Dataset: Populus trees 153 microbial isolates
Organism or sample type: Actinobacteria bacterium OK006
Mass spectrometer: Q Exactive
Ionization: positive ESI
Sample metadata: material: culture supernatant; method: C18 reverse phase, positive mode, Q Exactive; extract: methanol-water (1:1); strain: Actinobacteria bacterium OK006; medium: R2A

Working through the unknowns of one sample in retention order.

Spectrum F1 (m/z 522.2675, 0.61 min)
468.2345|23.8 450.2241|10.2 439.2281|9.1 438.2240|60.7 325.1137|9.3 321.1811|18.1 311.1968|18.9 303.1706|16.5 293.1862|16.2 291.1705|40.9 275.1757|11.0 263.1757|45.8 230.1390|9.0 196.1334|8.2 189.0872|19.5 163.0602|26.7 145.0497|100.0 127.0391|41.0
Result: Precursor loses 3 H2O to 468.2345. By mass alone: 163.0602 C6H11O5+, 145.0497 C6H9O4+, 127.0391 C6H7O3+. Possible markers: 163.0602 (hexose oxonium). No formula scored well. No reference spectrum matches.

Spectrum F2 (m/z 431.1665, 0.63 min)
431.1658|18.6(C18H27N2O10+ (precursor)) 365.1347|20.7(C17H21N2O7+ (loss of CH6O3)) 321.1454|14.2(C16H21N2O5+) 318.1300|21.2(C14H22O8+•) 274.1288|20.9(C12H20NO6+) 243.1342|27.9(C11H19N2O4+) 226.1075|19.3(C11H16NO4+) 224.0922|35.2(C11H14NO4+) 212.1284|16.1(C11H18NO3+) 182.1178|53.6(C10H16NO2+) 180.1022|60.9(C10H14NO2+) 176.1072|13.8(C11H14NO+) 164.1073|37.6(C10H14NO+) 153.1105|55.8 152.1072|100.0(C9H14NO+) 130.0863|14.3(C6H12NO2+) 128.0708|26.3(C6H10NO2+) 117.0700|23.6(C9H9+)
Result: C18H27N2O10+; most likely C18H26N2O10 as [M+H]+. No structure assigned. Likely class: Carboxylic acids and derivatives. This scan alone may not settle the call.

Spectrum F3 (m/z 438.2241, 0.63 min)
438.2236|10.6(C21H32N3O7+ (precursor)) 420.2132|12.2(C21H30N3O6+ (loss of H2O)) 402.2029|13.7(C21H28N3O5+ (loss of 2 H2O)) 385.1958|4.1 384.1924|30.5(C21H26N3O4+ (loss of 3 H2O)) 366.1818|10.5(C21H24N3O3+ (loss of H8O4)) 355.1853|13.8 354.1818|100.0(C20H24N3O3+ (loss of CH8O4)) 341.0805|5.6 288.1707|5.8(C16H22N3O2+) 276.1711|8.5(C15H22N3O2+) 259.1447|8.4(C15H19N2O2+) 258.0977|4.3(C11H16NO6+) 257.1288|38.7(C15H17N2O2+) 229.1339|23.4(C14H17N2O+) 213.1236|6.0(C10H17N2O3+) 152.1072|27.8(C9H14NO+) 117.0700|7.1(C9H9+)
Result: C21H32N3O7+; most likely C21H31N3O7 as [M+H]+. No structure assigned.

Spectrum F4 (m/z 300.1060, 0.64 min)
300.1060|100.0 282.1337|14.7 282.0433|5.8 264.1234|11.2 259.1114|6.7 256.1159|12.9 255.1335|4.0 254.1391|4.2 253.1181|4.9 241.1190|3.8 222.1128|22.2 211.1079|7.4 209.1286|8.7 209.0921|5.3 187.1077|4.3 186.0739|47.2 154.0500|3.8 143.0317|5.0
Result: Ion formula C11H19NNaO7+; adduct and structure open. This ion alone may not settle the call.

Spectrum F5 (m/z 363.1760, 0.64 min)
318.2174|14.1 297.1450|22.7(C14H21N2O5+ (loss of CH6O3)) 265.0855|20.0 262.1288|12.5(C11H20NO6+) 234.0975|89.4(C9H16NO6+) 230.1390|16.9(C11H20NO4+) 216.0869|81.2(C9H14NO5+) 206.1026|26.3(C8H16NO5+) 201.1234|12.7(C9H17N2O3+) 188.0919|50.1(C8H14NO4+) 187.1441|11.5(C9H19N2O2+) 152.1072|24.0(C9H14NO+) 152.0569|33.0 146.0813|14.5(C6H12NO3+) 140.1071|100.0(C8H14NO+) 130.0865|20.1(C6H12NO2+) 129.0547|18.2(C6H9O3+) 102.0551|14.3(C4H8NO2+)
Result: Ion formula probably C15H27N2O8+. This scan alone may not settle the call.

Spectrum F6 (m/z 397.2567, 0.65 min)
397.2564|100.0(C18H33N6O4+ (precursor)) 380.2298|10.8(C18H30N5O4+ (loss of NH3)) 379.2462|2.2(C18H31N6O3+ (loss of H2O)) 379.1506|7.9 334.1520|2.5 314.1826|18.0(C13H24N5O4+ (loss of C5H9N)) 281.1866|2.5(C15H25N2O3+) 280.0852|2.6 262.0754|3.7 249.0984|2.0 242.1024|2.3 223.1445|4.8(C12H19N2O2+) 195.1494|6.2(C11H19N2O+) 187.1194|2.3(C7H15N4O2+) 175.1192|8.7(C6H15N4O2+) 167.1546|3.4(C10H19N2+) 152.1072|15.0(C9H14NO+) 117.0700|5.1(C9H9+)
Result: Ion formula probably C18H33N6O4+. This scan alone may not settle the call.

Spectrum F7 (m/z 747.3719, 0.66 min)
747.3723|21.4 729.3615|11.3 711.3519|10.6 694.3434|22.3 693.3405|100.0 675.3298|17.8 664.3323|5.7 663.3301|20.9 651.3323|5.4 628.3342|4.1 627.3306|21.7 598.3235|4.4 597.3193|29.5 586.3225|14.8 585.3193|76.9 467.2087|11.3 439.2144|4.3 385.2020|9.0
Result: Precursor loses H2O to 729.3615, 2 H2O to 711.3519, 3 H2O to 693.3405, C6H10O5 to 585.3193. Tentative formulas, best first: C38H55N2O13+ 0.16. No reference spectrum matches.

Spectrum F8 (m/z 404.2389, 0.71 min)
404.2393|13.0(C18H34N3O7+ (precursor)) 386.2289|14.2(C18H32N3O6+ (loss of H2O)) 368.2184|14.9(C18H30N3O5+ (loss of 2 H2O)) 350.2077|27.9(C18H28N3O4+ (loss of 3 H2O)) 332.1972|10.9(C18H26N3O3+ (loss of H8O4)) 321.2007|10.0 320.1971|100.0(C17H26N3O3+ (loss of CH8O4)) 254.1865|8.0(C13H24N3O2+) 242.1864|11.0(C12H24N3O2+) 225.1599|6.9(C12H21N2O2+) 223.1443|49.1(C12H19N2O2+) 195.1492|17.1(C11H19N2O+)
Result: C18H34N3O7+; most likely C18H33N3O7 as [M+H]+. No structure assigned.
